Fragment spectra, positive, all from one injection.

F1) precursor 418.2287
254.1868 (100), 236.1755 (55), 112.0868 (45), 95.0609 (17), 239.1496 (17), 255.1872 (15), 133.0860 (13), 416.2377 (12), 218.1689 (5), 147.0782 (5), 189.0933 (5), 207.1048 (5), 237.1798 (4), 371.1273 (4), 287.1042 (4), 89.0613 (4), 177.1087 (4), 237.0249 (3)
Best ion formula, uncertain: C16H36NO11+. Another ion of the same compound would help confirm this. RT = 1.0 min

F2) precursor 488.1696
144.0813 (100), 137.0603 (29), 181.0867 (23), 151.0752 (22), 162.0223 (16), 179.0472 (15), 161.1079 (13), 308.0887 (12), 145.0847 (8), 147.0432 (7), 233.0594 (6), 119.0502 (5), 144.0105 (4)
Likely formula C20H29N3O9S ([M+H]+, ion C20H30N3O9S+). This scan alone may not settle the call. RT = 1.2 min.
Possible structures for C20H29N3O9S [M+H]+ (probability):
  COc1cc(C(CCO)SCC(NC(=O)CCC(N)C(=O)O)C(=O)NCC(=O)O)ccc1O (in silico) 0.15
  COc1cc(CC(CO)SCC(NC(=O)CCC(N)C(=O)O)C(=O)NCC(=O)O)ccc1O 0.05
  something else 0.80
Fragment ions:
  181.0867 = C10H13O3+
  162.0223 = C5H8NO3S+
  161.1079 = C10H13N2+
  151.0752 = C9H11O2+
  144.0813 = C10H10N+
  137.0603 = C8H9O2+
  119.0502 = C8H7O+

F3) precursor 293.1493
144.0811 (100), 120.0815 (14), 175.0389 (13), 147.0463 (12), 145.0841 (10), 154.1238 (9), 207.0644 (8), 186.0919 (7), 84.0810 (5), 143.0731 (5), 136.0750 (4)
Likely formula C15H20N2O4 ([M+H]+, ion C15H21N2O4+). This scan alone may not settle the call. RT = 1.5 min.
Possible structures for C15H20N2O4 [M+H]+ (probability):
  NC(CCCCNC(=O)C=Cc1ccc(O)cc1)C(=O)O (in silico) 0.11
  something else 0.89
Fragment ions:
  207.0644 = C11H11O4+ loss of C4H10N2
  186.0919 = C12H12NO+
  175.0389 = C10H7O3+
  144.0811 = C10H10N+
  136.0750 = C8H10NO+
  120.0815 = C8H10N+
  84.0810 = C5H10N+

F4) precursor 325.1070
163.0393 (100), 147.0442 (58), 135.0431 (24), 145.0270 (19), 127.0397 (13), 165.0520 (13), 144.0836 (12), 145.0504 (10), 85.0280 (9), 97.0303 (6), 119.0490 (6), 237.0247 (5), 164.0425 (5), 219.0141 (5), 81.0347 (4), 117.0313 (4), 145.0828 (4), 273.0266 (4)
Likely formula C19H16O5 ([M+H]+, ion C19H17O5+). RT = 1.8 min.
Fragment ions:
  163.0393 = C9H7O3+
  147.0442 = C9H7O2+
  145.0504 = C6H9O4+
  127.0397 = C6H7O3+
  119.0490 = C8H7O+
  85.0280 = C4H5O2+

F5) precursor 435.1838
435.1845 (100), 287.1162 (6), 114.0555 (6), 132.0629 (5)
Composition C17H32NaO11+; not identified further. Another ion of the same compound would help confirm this. RT = 2.7 min

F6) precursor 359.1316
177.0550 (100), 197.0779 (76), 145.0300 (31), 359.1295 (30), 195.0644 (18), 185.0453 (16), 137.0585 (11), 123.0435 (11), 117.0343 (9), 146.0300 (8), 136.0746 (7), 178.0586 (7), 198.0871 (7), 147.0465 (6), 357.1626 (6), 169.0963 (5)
Likely formula C14H24O9 ([M+Na]+, ion C14H24NaO9+). This scan alone may not settle the call. RT = 2.9 min.
Fragment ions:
  359.1295 = precursor
  197.0779 = C8H14NaO4+
  195.0644 = C10H11O4+
  185.0453 = C8H9O5+
  177.0550 = C10H9O3+
  123.0435 = C7H7O2+
  117.0343 = C8H5O+

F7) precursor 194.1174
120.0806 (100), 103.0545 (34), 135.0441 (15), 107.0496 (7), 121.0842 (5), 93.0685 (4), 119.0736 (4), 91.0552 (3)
Tentatively Ethyl L-phenylalanate, CCOC(=O)C(N)Cc1ccccc1 (C11H15NO2, [M+H]+). RT = 3.1 min.
Possible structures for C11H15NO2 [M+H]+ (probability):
  Ethyl L-phenylalanate, CCOC(=O)C(N)Cc1ccccc1 0.63
  something else 0.37
Fragment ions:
  135.0441 = C8H7O2+ loss of C3H9N
  120.0806 = C8H10N+ loss of C3H6O2
  107.0496 = C7H7O+ loss of C4H9NO
  103.0545 = C8H7+ loss of C3H9NO2

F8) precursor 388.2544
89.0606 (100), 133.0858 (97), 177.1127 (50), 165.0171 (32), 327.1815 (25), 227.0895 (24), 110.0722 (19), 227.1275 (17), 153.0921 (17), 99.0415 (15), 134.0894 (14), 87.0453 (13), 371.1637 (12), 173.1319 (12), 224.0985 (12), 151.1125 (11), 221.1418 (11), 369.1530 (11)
[M+NH4]+ of C16H34O9, probably Octaethylene glycol, OCCOCCOCCOCCOCCOCCOCCOCCO. RT = 3.3 min.
Possible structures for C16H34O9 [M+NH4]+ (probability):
  Octaethylene glycol, OCCOCCOCCOCCOCCOCCOCCOCCO 0.71
  something else 0.29
Fragment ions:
  177.1127 = C8H17O4+
  173.1319 = C13H17+
  151.1125 = C10H15O+
  133.0858 = C6H13O3+
  89.0606 = C4H9O2+

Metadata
Source given for the study: food metagenome
Acquired on: maXis
Time: Day 1
Method: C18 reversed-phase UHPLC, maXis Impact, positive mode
Extract: ethanol
Material: tomato
Project: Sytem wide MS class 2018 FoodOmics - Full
Tags: GFOP, MS course project, food, beverage, tomato, tea
